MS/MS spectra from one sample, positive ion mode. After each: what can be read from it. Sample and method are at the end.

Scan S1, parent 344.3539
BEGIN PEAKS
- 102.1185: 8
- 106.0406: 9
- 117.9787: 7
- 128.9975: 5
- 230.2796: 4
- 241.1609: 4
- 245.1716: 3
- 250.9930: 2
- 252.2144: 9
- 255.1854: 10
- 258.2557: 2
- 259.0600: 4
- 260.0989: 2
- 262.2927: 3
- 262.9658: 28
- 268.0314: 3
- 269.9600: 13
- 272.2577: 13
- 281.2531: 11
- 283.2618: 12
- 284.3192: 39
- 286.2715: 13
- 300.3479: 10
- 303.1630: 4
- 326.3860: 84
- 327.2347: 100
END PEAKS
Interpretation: Ion formula probably C21H46NO2+. Some main peaks are unassigned, so the spectrum may be mixed. RT 11.1 min.

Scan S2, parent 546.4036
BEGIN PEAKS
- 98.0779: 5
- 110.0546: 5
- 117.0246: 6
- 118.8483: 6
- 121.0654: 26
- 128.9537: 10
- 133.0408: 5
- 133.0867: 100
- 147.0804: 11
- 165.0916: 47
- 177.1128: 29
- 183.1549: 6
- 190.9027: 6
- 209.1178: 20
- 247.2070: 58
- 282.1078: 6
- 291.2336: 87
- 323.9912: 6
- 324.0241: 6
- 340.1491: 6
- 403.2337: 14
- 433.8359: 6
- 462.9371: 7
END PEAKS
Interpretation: [M+NH4]+ of C29H52O8; a weak lead is CCCCCCCCCc1ccc(OCCOCCOCCOCCOCCOCCOCCO)cc1 or something close to it. RT 10.8 min.
Peak formulas, by exact mass: 403.2337 C20H35O8+; 291.2336 C19H31O2+; 247.2070 C17H27O+; 209.1178 C12H17O3+; 165.0916 C10H13O2+; 147.0804 C10H11O+; 121.0654 C8H9O+
Possible structures for C29H52O8 [M+NH4]+ (probability): CCCCCCCCCc1ccc(OCCOCCOCCOCCOCCOCCOCCO)cc1 (0.21); CCCCCCC(C)(C)c1ccc(OCCOCCOCCOCCOCCOCCOCCO)cc1 (0.17); other (0.62)

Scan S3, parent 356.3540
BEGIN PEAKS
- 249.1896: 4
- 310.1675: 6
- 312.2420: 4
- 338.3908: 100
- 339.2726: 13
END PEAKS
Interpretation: Ion formula C22H46NO2+; adduct and structure open. Some main peaks are unassigned, so the spectrum may be mixed. RT 11.1 min.

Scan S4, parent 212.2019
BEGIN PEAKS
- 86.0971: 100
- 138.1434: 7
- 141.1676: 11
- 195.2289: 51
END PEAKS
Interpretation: Likely formula C13H25NO ([M+H]+, ion C13H26NO+). RT 10.9 min.
Peak formulas, by exact mass: 86.0971 C5H12N+

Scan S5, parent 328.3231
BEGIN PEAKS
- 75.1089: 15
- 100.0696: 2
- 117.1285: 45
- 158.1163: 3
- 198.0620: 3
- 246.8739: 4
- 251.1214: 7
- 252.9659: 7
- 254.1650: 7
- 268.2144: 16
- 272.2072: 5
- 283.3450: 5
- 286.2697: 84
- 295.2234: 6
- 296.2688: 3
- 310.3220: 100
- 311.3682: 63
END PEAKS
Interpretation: Ion formula C20H42NO2+; adduct and structure open. This scan alone may not settle the call. Some main peaks are unassigned, so the spectrum may be mixed. RT 10.8 min.

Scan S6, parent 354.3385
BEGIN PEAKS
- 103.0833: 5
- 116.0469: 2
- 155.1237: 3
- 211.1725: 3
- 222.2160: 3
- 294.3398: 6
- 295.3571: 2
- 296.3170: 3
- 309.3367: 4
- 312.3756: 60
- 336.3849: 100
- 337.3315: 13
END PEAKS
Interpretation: Ion formula C22H44NO2+; adduct and structure open. This scan alone may not settle the call. Some main peaks are unassigned, so the spectrum may be mixed. RT 11.1 min.

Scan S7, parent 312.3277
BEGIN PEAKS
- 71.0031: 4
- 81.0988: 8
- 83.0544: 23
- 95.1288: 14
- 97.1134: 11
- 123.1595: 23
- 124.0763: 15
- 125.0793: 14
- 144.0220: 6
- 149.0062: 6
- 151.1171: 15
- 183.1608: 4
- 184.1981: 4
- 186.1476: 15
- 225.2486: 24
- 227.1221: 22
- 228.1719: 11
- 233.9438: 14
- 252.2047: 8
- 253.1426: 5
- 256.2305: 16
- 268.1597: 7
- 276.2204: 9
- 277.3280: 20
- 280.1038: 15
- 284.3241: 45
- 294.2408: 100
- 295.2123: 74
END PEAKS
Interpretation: Ion formula probably C20H42NO+. This scan alone may not settle the call. Some main peaks are unassigned, so the spectrum may be mixed. RT 10.9 min.

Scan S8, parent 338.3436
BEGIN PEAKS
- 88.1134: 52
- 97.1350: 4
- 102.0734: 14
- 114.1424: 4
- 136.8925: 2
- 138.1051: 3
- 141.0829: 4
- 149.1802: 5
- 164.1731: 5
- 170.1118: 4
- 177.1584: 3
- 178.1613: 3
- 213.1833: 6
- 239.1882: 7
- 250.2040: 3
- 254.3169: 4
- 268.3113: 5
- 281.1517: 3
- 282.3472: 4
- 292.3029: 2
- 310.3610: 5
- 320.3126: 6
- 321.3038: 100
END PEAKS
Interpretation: Ion formula probably C22H44NO+. RT 11.2 min.

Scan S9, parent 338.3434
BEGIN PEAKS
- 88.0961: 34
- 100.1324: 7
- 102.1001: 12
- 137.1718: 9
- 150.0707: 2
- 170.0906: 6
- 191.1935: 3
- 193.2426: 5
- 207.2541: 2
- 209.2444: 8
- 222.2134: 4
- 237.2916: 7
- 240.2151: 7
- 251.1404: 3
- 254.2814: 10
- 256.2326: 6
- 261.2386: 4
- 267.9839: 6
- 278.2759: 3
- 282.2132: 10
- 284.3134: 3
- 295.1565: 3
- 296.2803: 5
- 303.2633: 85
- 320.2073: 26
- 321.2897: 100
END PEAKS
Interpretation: Ion formula probably C22H44NO+. This scan alone may not settle the call. Some main peaks are unassigned, so the spectrum may be mixed. RT 10.9 min.

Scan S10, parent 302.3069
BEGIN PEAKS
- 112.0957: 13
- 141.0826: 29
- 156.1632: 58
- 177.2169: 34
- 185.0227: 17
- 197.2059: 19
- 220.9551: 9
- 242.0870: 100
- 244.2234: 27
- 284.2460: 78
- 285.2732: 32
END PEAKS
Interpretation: Ion formula C18H40NO2+; adduct and structure open. Some main peaks are unassigned, so the spectrum may be mixed. RT 11.2 min.

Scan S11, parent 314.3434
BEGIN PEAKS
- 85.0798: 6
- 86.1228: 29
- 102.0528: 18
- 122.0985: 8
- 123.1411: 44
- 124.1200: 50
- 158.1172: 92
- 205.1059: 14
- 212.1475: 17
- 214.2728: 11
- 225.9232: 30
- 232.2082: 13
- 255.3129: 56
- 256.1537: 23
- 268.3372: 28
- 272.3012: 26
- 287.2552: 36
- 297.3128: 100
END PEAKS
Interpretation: Ion formula probably C20H44NO+. This scan alone may not settle the call. Some main peaks are unassigned, so the spectrum may be mixed. RT 10.8 min.

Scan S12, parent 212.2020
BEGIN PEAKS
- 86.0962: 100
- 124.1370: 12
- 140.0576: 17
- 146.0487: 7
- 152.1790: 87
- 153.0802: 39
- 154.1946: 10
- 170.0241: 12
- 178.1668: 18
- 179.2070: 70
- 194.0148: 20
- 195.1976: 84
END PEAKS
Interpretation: Ion formula probably C13H26NO+. Some main peaks are unassigned, so the spectrum may be mixed. RT 10.8 min.

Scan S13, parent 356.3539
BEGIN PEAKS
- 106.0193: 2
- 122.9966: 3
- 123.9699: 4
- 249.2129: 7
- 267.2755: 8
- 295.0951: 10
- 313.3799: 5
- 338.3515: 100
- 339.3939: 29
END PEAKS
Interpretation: Ion formula probably C22H46NO2+. Some main peaks are unassigned, so the spectrum may be mixed. RT 11.0 min.

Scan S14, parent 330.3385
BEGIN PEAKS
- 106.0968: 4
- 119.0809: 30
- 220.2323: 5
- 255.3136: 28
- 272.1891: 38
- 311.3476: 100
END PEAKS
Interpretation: Ion formula probably C20H44NO2+. Some main peaks are unassigned, so the spectrum may be mixed. RT 11.2 min.

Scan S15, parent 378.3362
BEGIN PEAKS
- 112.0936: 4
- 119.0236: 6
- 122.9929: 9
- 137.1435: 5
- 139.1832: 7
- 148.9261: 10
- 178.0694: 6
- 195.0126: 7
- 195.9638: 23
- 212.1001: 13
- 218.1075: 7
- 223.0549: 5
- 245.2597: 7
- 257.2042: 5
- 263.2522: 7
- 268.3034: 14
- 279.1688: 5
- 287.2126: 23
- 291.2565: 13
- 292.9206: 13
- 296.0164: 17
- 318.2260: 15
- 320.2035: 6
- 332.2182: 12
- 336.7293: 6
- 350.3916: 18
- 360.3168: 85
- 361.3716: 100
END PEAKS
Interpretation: Ion formula C22H45NNaO2+; adduct and structure open. This ion alone may not settle the call. Some main peaks are unassigned, so the spectrum may be mixed. RT 11.2 min.

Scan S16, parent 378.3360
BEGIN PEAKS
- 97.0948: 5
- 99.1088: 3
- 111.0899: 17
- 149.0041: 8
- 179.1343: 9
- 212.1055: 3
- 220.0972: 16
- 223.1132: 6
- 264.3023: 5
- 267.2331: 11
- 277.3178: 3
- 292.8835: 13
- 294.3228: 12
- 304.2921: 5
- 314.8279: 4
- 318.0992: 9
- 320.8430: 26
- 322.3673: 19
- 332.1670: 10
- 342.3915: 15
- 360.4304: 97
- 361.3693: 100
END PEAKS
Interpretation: Ion formula C22H45NNaO2+; adduct and structure open. This ion alone may not settle the call. Some main peaks are unassigned, so the spectrum may be mixed. RT 10.9 min.

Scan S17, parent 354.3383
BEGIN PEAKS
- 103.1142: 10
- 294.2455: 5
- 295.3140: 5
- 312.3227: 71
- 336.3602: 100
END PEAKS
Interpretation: Ion formula probably C22H44NO2+. This scan alone may not settle the call. Some main peaks are unassigned, so the spectrum may be mixed. RT 10.9 min.

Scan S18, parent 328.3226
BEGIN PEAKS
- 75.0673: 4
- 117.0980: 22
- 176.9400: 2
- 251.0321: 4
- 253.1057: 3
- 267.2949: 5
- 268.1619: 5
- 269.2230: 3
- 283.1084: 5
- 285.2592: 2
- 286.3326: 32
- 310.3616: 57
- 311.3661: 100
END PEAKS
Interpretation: Ion formula C20H42NO2+; adduct and structure open. Some main peaks are unassigned, so the spectrum may be mixed. RT 11.1 min.

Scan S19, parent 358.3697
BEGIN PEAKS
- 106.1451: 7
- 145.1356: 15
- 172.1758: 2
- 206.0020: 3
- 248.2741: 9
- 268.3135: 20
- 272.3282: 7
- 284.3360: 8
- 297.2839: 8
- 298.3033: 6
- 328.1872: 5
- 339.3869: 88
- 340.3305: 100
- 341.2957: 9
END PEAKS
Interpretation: Ion formula probably C22H48NO2+. RT 11.1 min.

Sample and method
Species: Homo sapiens
Mass spectrometer: LTQ Orbitrap Velos
Treatment: viral protein orf10 plasmid
Time: 48 h
Material: cells
Strain: HEK293T
Title: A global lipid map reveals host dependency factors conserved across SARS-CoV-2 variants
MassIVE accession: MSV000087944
